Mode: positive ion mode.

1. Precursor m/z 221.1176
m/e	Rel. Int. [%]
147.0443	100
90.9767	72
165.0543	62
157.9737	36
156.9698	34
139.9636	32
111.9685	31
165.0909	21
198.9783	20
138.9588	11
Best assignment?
Ion C13H17O3+, likely [M+H]+ of C13H16O3; structure open. Observed at 2.1 min.

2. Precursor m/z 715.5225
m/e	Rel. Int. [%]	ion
117.0910	100	C6H13O2+
175.1333	28	C9H19O3+
115.0755	15	C6H11O2+
526.3781	4
247.7338	4
381.3551	4
461.7104	4
323.0601	4
648.5709	4
475.6715	4
Best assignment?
[M+H]+ of C36H74O13; best candidate, uncertain: PPG (12), CC(O)COC(C)COC(C)COC(C)COC(C)COC(C)COC(C)COC(C)COC(C)COC(C)COC(C)COC(C)CO. (p = 0.67). Observed at 2.1 min.
Candidates for C36H74O13 [M+H]+, with the chance of each: PPG (12), CC(O)COC(C)COC(C)COC(C)COC(C)COC(C)COC(C)COC(C)COC(C)COC(C)COC(C)COC(C)CO, p=0.67; none of these, p=0.33

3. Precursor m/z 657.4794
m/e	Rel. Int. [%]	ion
117.0912	100	C6H13O2+
175.1334	28	C9H19O3+
115.0755	10	C6H11O2+
447.3475	6
233.1740	6	C12H25O4+
208.0481	5
135.9450	4
121.1225	4
399.9990	4
Which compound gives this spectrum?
[M+H]+ of C33H68O12, probably PPG (11), CC(O)COC(C)COC(C)COC(C)COC(C)COC(C)COC(C)COC(C)COC(C)COC(C)COC(C)CO. (p = 0.83). Observed at 2.0 min.
Candidates for C33H68O12 [M+H]+, with the chance of each: PPG (11), CC(O)COC(C)COC(C)COC(C)COC(C)COC(C)COC(C)COC(C)COC(C)COC(C)COC(C)CO, p=0.83; none of these, p=0.17

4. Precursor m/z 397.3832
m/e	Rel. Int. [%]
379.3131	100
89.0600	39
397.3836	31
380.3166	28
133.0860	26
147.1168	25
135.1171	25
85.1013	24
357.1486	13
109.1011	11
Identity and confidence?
No annotation. Observed at 2.2 min.

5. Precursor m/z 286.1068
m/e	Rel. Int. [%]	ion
268.0969	100	C16H14NO3+ (loss of H2O)
286.1068	43	C16H16NO4+ precursor
269.0996	16
80.9482	6
90.9768	3
222.8982	2
109.1013	2
173.0771	2
249.1852	2
111.1167	2
Identity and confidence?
[M+H]+ of C16H15NO4, probably Coumarin 343, O=C(O)c1cc2cc3c4c(c2oc1=O)CCCN4CCC3. (p = 0.74). Observed at 2.0 min.
Candidates for C16H15NO4 [M+H]+, with the chance of each: Coumarin 343, O=C(O)c1cc2cc3c4c(c2oc1=O)CCCN4CCC3, p=0.74; none of these, p=0.26

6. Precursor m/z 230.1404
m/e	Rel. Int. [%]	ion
230.1406	100	C12H16N5+ precursor
148.0870	23	C8H10N3+ (loss of C4H6N2)
189.1136	13	C10H13N4+ (loss of C2H3N)
149.0711	9
190.0972	6
162.9981	5
124.0871	4	C6H10N3+
99.0079	4
107.0606	4	C6H7N2+
90.9768	4
Which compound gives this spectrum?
Ion formula probably C12H16N5+. Likely class: Diazines. (p = 0.81). Observed at 2.4 min.

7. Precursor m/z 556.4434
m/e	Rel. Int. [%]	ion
89.0599	100	C4H9O2+
133.0861	60	C6H13O3+
177.1127	21	C8H17O4+
90.9765	18
85.1014	17	C6H13+
87.0443	17	C4H7O2+
216.9237	14
226.9516	14
539.4152	11	C28H59O9+ (loss of NH3)
80.9480	11
Which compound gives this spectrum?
[M+NH4]+ of C28H58O9; a weak lead is Octaethylene glycol monododecyl ether, CCCCCCCCCCCCOCCOCCOCCOCCOCCOCCOCCOCCO or something close to it. (p = 0.52). Observed at 2.5 min.
Candidates for C28H58O9 [M+NH4]+, with the chance of each: Octaethylene glycol monododecyl ether, CCCCCCCCCCCCOCCOCCOCCOCCOCCOCCOCCOCCO, p=0.40; none of these, p=0.60

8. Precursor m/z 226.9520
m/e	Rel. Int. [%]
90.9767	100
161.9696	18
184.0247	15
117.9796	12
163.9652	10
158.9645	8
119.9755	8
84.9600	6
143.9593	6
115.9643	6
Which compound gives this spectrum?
Likely inorganic or metal-containing ion. (p = 0.80). Observed at 2.1 min.

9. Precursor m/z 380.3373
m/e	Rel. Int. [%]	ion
89.0599	100
195.1229	53	C8H19O5+
133.0860	40
363.3107	31	C20H43O5+ (loss of NH3)
85.1015	13	C6H13+
177.1121	8
151.0968	7	C6H15O4+
90.9767	7
107.9671	7
107.0705	7	C4H11O3+
Best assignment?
[M+NH4]+ of C20H42O5; probably 3,6,9,12-Tetraoxatetracosan-1-ol, CCCCCCCCCCCCOCCOCCOCCOCCO or a near isomer. (p = 0.81). Observed at 2.5 min.
Candidates for C20H42O5 [M+NH4]+, with the chance of each: 3,6,9,12-Tetraoxatetracosan-1-ol, CCCCCCCCCCCCOCCOCCOCCOCCO, p=0.34; 2-[2-[2-(2-dodecan-2-yloxyethoxy)ethoxy]ethoxy]ethanol, CCCCCCCCCCC(C)OCCOCCOCCOCCO, p=0.09; 2-[2-[2-(2-dodecan-3-yloxyethoxy)ethoxy]ethoxy]ethanol, CCCCCCCCCC(CC)OCCOCCOCCOCCO, p=0.06; none of these, p=0.51

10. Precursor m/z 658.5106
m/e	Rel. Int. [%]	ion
89.0598	100	C4H9O2+
133.0862	63	C6H13O3+
177.1122	28	C8H17O4+
85.1013	16	C6H13+
87.0443	11	C4H7O2+
459.2824	5	C20H43O11+
113.1323	4
117.0916	3
134.0892	3
641.4846	3
Best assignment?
[M+NH4]+ of C33H68O11; a weak lead is C13-Alcohol-10-ethoxylate, CCCCCCCCCCCCCOCCOCCOCCOCCOCCOCCOCCOCCOCCOCCO or something close to it. (p = 0.52). Observed at 2.5 min.
Candidates for C33H68O11 [M+NH4]+, with the chance of each: C13-Alcohol-10-ethoxylate, CCCCCCCCCCCCCOCCOCCOCCOCCOCCOCCOCCOCCOCCOCCO, p=0.41; CC(C)CCCCCCCCCCOCCOCCOCCOCCOCCOCCOCCOCCOCCOCCO, p=0.05; none of these, p=0.54

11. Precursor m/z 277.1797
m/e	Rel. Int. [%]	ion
165.0549	100	C9H9O3+
147.0442	69	C9H7O2+
221.1175	51	C13H17O3+ (loss of C4H8)
203.1067	19	C13H15O2+ (loss of C4H10O)
166.0582	12
222.1210	8
277.1795	7	C17H25O3+ precursor
148.0479	7
235.1697	6	C15H23O2+ (loss of C2H2O)
259.1696	4	C17H23O2+ (loss of H2O)
Best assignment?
[M+H]+ of C17H24O3; a weak lead is 3,5-Di-tert-butyl-4-hydroxycinnamic acid, (E)-, CC(C)(C)c1cc(C=CC(=O)O)cc(C(C)(C)C)c1O or something close to it. Likely class: Cinnamic acids and derivatives. (p = 0.52). Observed at 2.1 min.
Candidates for C17H24O3 [M+H]+, with the chance of each: 3,5-Di-tert-butyl-4-hydroxycinnamic acid, (E)-, CC(C)(C)c1cc(C=CC(=O)O)cc(C(C)(C)C)c1O, p=0.40; 6,8-ditert-butyl-2-hydroxy-2,3-dihydrochromen-4-one, CC(C)(C)c1cc2c(c(C(C)(C)C)c1)OC(O)CC2=O, p=0.04; none of these, p=0.56

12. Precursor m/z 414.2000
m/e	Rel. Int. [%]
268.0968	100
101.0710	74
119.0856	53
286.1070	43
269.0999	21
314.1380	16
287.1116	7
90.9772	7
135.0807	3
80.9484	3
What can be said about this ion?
Unknown. Observed at 2.0 min.

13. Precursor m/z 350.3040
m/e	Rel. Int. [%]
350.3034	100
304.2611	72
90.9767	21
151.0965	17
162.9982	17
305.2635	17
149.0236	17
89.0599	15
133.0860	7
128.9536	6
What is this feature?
Precursor loses C2H6O to 304.2611. Observed at 2.4 min.

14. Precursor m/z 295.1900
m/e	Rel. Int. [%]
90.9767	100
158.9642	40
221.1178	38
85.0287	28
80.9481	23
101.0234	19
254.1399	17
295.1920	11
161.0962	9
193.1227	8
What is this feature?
Ion formula C17H27O4+; adduct and structure open. Some main peaks are unassigned, so the spectrum may be mixed. Observed at 2.0 min.

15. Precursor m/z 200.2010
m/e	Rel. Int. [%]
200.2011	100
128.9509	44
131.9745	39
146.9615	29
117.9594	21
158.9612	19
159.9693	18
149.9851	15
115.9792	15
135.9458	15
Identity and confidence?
Ion formula probably C12H26NO+. This spectrum alone may not be enough to confirm it. Some main peaks are unassigned, so the spectrum may be mixed. Observed at 2.1 min.

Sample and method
Mass spectrometer: Q Exactive
Sample metadata: run type: blank
Title: ONR RatStudy
Keywords: Sleep Deprivation
